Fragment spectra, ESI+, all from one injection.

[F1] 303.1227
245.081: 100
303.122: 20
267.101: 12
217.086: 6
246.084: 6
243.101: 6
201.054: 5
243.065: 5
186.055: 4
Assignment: C17H19O5+; most likely C17H18O5 as [M+H]+. No structure assigned. Estimated probability 0.84. RT 245 s.
Annotated peaks: 303.122: precursor | 267.101: C17H15O3+ loss of 2 H2O | 245.081: C14H13O4+ loss of C3H6O | 243.101: C15H15O3+ loss of C2H4O2 | 243.065: C14H11O4+ loss of C3H8O | 217.086: C13H13O3+ loss of C4H6O2 | 201.054: C12H9O3+

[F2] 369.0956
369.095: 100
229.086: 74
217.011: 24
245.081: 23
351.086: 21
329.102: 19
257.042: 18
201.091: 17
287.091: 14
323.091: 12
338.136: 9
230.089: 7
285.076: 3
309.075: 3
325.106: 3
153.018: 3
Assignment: C18H18NaO7+; most likely C18H18O7 as [M+Na]+. No structure assigned. Likely class: Benzopyrans. Another ion of the same compound would help confirm this. Estimated probability 0.86. RT 253 s.
Annotated peaks: 369.095: precursor | 329.102: C18H17O6+ loss of HNaO | 309.075: C18H13O5+ loss of H5NaO2 | 287.091: C16H15O5+ loss of C2H3NaO2 | 285.076: C16H13O5+ loss of C2H5NaO2 | 257.042: C12H10NaO5+ | 245.081: C14H13O4+ | 229.086: C14H13O3+ | 217.011: C9H6NaO5+ | 201.091: C13H13O2+ | 153.018: C7H5O4+

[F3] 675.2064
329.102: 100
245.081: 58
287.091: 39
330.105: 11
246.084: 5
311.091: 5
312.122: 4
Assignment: Ranked ion formulas (unconfirmed): C24H39N2O20+ 0.13. RT 249 s.

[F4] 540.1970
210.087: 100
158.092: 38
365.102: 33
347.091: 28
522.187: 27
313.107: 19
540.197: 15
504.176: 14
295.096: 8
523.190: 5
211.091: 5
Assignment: C27H30N3O9+; most likely C27H29N3O9 as [M+H]+. No structure assigned. Estimated probability 0.78. RT 238 s.
Annotated peaks: 540.197: precursor | 522.187: C27H28N3O8+ loss of H2O | 504.176: C27H26N3O7+ loss of 2 H2O | 365.102: C21H17O6+ | 347.091: C21H15O5+ | 313.107: C18H17O5+ | 295.096: C18H15O4+ | 210.087: C9H12N3O3+ | 158.092: C6H12N3O2+

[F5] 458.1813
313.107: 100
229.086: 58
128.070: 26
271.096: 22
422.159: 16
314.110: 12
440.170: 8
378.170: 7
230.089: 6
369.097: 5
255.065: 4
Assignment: Neutral losses: 2 H2O to 422.159. Fragments with one fitting formula: 128.070 C6H10NO2+. RT 231 s.

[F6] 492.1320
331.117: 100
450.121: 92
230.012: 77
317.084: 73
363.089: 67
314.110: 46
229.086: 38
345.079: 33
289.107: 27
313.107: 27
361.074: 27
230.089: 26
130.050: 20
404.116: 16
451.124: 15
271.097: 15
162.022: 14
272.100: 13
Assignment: Ion formula probably C23H26NO9S+. Another ion of the same compound would help confirm this. Estimated probability 0.88. RT 257 s.
Annotated peaks: 450.121: C21H24NO8S+ loss of C2H2O | 404.116: C20H22NO6S+ loss of C3H4O3 | 363.089: C18H19O6S+ | 361.074: C18H17O6S+ | 345.079: C18H17O5S+ | 331.117: C18H19O6+ | 317.084: C17H17O4S+ | 313.107: C18H17O5+ | 289.107: C16H17O5+ | 271.097: C16H15O4+ | 230.012: C8H8NO5S+ | 229.086: C14H13O3+ | 162.022: C5H8NO3S+ | 130.050: C5H8NO3+

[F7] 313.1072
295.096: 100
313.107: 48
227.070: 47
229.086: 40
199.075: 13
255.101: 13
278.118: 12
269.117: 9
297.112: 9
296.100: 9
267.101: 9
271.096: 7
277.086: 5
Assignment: C18H17O5+; most likely C18H16O5 as [M+H]+. No structure assigned. Estimated probability 0.89. RT 261 s.
Annotated peaks: 313.107: precursor | 295.096: C18H15O4+ loss of H2O | 277.086: C18H13O3+ loss of 2 H2O | 271.096: C16H15O4+ loss of C2H2O | 269.117: C17H17O3+ loss of CO2 | 267.101: C17H15O3+ loss of CH2O2 | 255.101: C16H15O3+ loss of C2H2O2 | 229.086: C14H13O3+ loss of C4H4O2 | 227.070: C14H11O3+ loss of C4H6O2 | 199.075: C13H11O2+

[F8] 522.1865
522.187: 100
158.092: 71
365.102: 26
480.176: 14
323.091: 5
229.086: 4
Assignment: Neutral losses: C2H2O to 480.176. Fragments with one fitting formula: 158.092 C6H12N3O2+. Ranked ion formulas (unconfirmed): C27H28N3O8+ 0.47. RT 232 s.

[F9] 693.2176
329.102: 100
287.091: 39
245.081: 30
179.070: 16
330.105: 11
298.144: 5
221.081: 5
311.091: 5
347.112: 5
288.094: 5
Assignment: Ion formula probably C36H37O14+. Another ion of the same compound would help confirm this. Estimated probability 0.84. RT 249 s.
Annotated peaks: 347.112: C18H19O7+ | 329.102: C18H17O6+ | 311.091: C18H15O5+ | 287.091: C16H15O5+ | 245.081: C14H13O4+ | 221.081: C12H13O4+ | 179.070: C10H11O3+

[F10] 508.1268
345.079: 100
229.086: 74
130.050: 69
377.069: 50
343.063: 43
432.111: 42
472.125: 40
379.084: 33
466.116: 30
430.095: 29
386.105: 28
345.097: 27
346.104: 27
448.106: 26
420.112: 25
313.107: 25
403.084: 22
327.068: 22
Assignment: C23H26NO10S+; most likely C23H25NO10S as [M+H]+. No structure assigned. A better scan would help confirm this. Estimated probability 0.83. RT 259 s.
Annotated peaks: 466.116: C21H24NO9S+ loss of C2H2O | 448.106: C21H22NO8S+ loss of C2H4O2 | 432.111: C21H22NO7S+ loss of C2H4O3 | 430.095: C21H20NO7S+ loss of C2H6O3 | 420.112: C20H22NO7S+ loss of C3H4O3 | 403.084: C20H19O7S+ | 386.105: C20H20NO5S+ | 379.084: C18H19O7S+ | 377.069: C18H17O7S+ | 346.104: C18H18O7+• | 345.097: C18H17O7+ | 345.079: C18H17O5S+ | 343.063: C18H15O5S+ | 327.068: C18H15O4S+ | 313.107: C18H17O5+ | 229.086: C14H13O3+ | 130.050: C5H8NO3+

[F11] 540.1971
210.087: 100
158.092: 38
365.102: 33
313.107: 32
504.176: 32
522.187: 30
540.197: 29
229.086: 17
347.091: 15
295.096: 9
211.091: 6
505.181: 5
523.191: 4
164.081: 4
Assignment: C27H30N3O9+; most likely C27H29N3O9 as [M+H]+. No structure assigned. Estimated probability 0.78. RT 250 s.
Annotated peaks: 540.197: precursor | 522.187: C27H28N3O8+ loss of H2O | 504.176: C27H26N3O7+ loss of 2 H2O | 365.102: C21H17O6+ | 347.091: C21H15O5+ | 313.107: C18H17O5+ | 295.096: C18H15O4+ | 229.086: C14H13O3+ | 210.087: C9H12N3O3+ | 164.081: C8H10N3O+ | 158.092: C6H12N3O2+

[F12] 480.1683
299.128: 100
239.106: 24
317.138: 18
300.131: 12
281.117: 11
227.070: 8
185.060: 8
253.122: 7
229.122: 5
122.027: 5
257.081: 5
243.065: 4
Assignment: Ion formula probably C23H30NO8S+. Estimated probability 0.80. RT 242 s.
Annotated peaks: 317.138: C18H21O5+ | 299.128: C18H19O4+ | 281.117: C18H17O3+ | 257.081: C15H13O4+ | 253.122: C17H17O2+ | 243.065: C14H11O4+ | 239.106: C16H15O2+ | 229.122: C15H17O2+ | 227.070: C14H11O3+ | 185.060: C12H9O2+ | 122.027: C3H8NO2S+

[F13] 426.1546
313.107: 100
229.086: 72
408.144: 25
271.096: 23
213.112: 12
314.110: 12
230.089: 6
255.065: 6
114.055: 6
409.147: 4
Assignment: Ion formula probably C23H24NO7+. Estimated probability 0.69. RT 249 s.
Annotated peaks: 408.144: C23H22NO6+ loss of H2O | 313.107: C18H17O5+ | 271.096: C16H15O4+ | 255.065: C15H11O4+ | 229.086: C14H13O3+ | 213.112: C11H17O4+ | 114.055: C5H8NO2+

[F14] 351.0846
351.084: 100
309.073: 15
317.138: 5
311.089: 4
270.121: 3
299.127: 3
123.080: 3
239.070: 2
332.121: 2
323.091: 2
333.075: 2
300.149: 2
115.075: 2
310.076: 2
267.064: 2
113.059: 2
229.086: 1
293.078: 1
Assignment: Neutral losses: H2O to 333.075, CO to 323.091, C2H2O to 309.073. Fragments with one fitting formula: 123.080 C8H11O+, 115.075 C6H11O2+, 113.059 C6H9O2+. RT 253 s.

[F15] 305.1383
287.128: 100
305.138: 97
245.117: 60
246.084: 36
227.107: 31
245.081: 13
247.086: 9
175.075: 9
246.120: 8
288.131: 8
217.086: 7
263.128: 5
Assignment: C17H21O5+; most likely C17H20O5 as [M+H]+. No structure assigned. Estimated probability 0.90. RT 235 s.
Annotated peaks: 305.138: precursor | 287.128: C17H19O4+ loss of H2O | 263.128: C15H19O4+ loss of C2H2O | 245.117: C15H17O3+ loss of C2H4O2 | 245.081: C14H13O4+ loss of C3H8O | 227.107: C15H15O2+ loss of C2H6O3 | 217.086: C13H13O3+ loss of C4H8O2 | 175.075: C11H11O2+

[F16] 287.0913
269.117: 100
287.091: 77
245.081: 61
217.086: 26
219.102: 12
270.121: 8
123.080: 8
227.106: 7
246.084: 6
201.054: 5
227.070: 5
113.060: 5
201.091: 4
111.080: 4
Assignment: Ion formula probably C16H15O5+. RT 254 s.

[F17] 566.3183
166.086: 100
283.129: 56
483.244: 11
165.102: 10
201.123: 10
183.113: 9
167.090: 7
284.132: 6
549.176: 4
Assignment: C27H44N5O8+; most likely C27H40N4O8 as [M+NH4]+. No structure assigned. A better scan would help confirm this. Estimated probability 0.90. RT 229 s.
Annotated peaks: 483.244: C22H35N4O8+ loss of C5H9N | 283.129: C13H19N2O5+ | 201.123: C9H17N2O3+ | 183.113: C9H15N2O2+ | 166.086: C9H12NO2+ | 165.102: C9H13N2O+

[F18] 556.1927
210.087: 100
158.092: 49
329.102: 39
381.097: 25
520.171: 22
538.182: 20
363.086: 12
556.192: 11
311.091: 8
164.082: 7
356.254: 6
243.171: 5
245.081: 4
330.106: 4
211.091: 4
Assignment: Neutral losses: H2O to 538.182, 2 H2O to 520.171. Fragments with one fitting formula: 158.092 C6H12N3O2+. Ranked ion formulas (unconfirmed): C27H30N3O10+ 0.19; C28H26N7O6+ 0.10. RT 221 s.

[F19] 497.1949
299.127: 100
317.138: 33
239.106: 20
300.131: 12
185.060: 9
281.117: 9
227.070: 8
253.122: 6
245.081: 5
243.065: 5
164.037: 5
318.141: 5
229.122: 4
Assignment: C23H33N2O8S+; most likely C23H29NO8S as [M+NH4]+. No structure assigned. Estimated probability 0.75. RT 236 s.
Annotated peaks: 229.122: C15H17O2+ | 164.037: C5H10NO3S+

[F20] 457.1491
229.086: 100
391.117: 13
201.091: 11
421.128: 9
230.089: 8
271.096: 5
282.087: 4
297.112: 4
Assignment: Ion formula probably C24H25O9+. Estimated probability 0.69. RT 254 s.
Annotated peaks: 421.128: C24H21O7+ loss of 2 H2O | 391.117: C23H19O6+ loss of CH6O3 | 297.112: C18H17O4+ | 271.096: C16H15O4+ | 229.086: C14H13O3+ | 201.091: C13H13O2+

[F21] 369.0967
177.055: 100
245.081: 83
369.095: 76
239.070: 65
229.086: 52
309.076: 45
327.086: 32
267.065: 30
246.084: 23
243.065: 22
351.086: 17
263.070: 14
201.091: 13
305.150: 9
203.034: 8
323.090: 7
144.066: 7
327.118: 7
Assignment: C20H17O7+; most likely C20H16O7 as [M+H]+. No structure assigned. Estimated probability 0.83. RT 234 s.
Annotated peaks: 369.095: precursor | 351.086: C20H15O6+ loss of H2O | 327.086: C18H15O6+ loss of C2H2O | 323.090: C19H15O5+ loss of CH2O2 | 309.076: C18H13O5+ loss of C2H4O2 | 267.065: C16H11O4+ | 263.070: C17H11O3+ | 245.081: C14H13O4+ | 243.065: C14H11O4+ | 239.070: C15H11O3+ | 229.086: C14H13O3+ | 203.034: C11H7O4+ | 201.091: C13H13O2+ | 177.055: C10H9O3+
Possible structures for C20H16O7 [M+H]+ (probability): CC(=O)c1c(O)cc(O)cc1-c1c(O)cccc1Cc1cc(O)cc(=O)o1 (0.26) | Cc1cc(O)cc(O)c1C(=O)c1c(O)cccc1Cc1cc(O)cc(=O)o1 (0.18) | CC(=O)c1c(O)cc(O)cc1-c1c(O)cccc1Cc1ccc(O)c(=O)o1 (0.13) | not listed (0.43)

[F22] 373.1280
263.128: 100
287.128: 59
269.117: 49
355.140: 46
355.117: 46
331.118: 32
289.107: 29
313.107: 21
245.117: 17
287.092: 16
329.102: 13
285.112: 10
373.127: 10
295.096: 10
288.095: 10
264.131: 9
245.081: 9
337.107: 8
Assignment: Ion formula probably C20H21O7+. Estimated probability 0.66. RT 247 s.
Annotated peaks: 373.127: precursor | 355.117: C20H19O6+ loss of H2O | 337.107: C20H17O5+ loss of 2 H2O | 331.118: C18H19O6+ loss of C2H2O | 329.102: C18H17O6+ loss of C2H4O | 313.107: C18H17O5+ loss of C2H4O2 | 295.096: C18H15O4+ loss of C2H6O3 | 289.107: C16H17O5+ loss of C4H4O2 | 287.128: C17H19O4+ loss of C3H2O3 | 287.092: C16H15O5+ loss of C4H6O2 | 285.112: C17H17O4+ loss of C3H4O3 | 269.117: C17H17O3+ | 245.117: C15H17O3+ | 245.081: C14H13O4+

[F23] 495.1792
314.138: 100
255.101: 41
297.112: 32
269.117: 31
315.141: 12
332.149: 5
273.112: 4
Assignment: Ranked ion formulas (unconfirmed): C23H31N2O8S+ 0.41. RT 225 s.

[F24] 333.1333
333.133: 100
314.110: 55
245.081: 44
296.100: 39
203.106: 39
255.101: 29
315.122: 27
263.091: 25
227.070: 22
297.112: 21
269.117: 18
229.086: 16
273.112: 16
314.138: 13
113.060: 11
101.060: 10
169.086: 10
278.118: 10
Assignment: Ion formula probably C18H21O6+. Estimated probability 0.59. RT 260 s.
Annotated peaks: 333.133: precursor | 315.122: C18H19O5+ loss of H2O | 297.112: C18H17O4+ loss of 2 H2O | 273.112: C16H17O4+ loss of C2H4O2 | 269.117: C17H17O3+ loss of CH2O2 + H2O | 263.091: C14H15O5+ loss of C4H6O | 255.101: C16H15O3+ loss of C2H6O3 | 245.081: C14H13O4+ loss of C4H8O2 | 229.086: C14H13O3+ | 227.070: C14H11O3+ | 203.106: C13H15O2+ | 169.086: C9H13O3+ | 113.060: C6H9O2+ | 101.060: C5H9O2+

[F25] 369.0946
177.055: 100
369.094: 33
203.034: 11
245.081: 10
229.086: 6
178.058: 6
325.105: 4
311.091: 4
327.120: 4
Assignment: Ion formula probably C18H18NaO7+. Estimated probability 0.51. RT 229 s.
Annotated peaks: 369.094: precursor | 325.105: C17H18NaO5+ loss of CO2 | 311.091: C18H15O5+ loss of H3NaO2 | 245.081: C14H13O4+ | 229.086: C14H13O3+ | 203.034: C11H7O4+ | 177.055: C10H9O3+

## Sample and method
Species: Streptomyces sp.
MS platform: Q Exactive
Study design: Culture extracts of about 100 Streptomyces strains grown on ISP-2 agar medium were profiled by untargeted LC-MS/MS to expand public MS/MS data on actinomycete natural products. The design is a survey of many strains, with no treatment comparison.
Preparation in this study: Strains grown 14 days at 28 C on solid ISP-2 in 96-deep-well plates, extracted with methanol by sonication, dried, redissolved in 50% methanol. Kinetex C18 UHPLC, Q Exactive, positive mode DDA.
Run details: material: culture extract; medium: ISP-2 agar; extract: methanol; method: C18 reversed phase, positive mode DDA, Q Exactive; time: 14 days
Title: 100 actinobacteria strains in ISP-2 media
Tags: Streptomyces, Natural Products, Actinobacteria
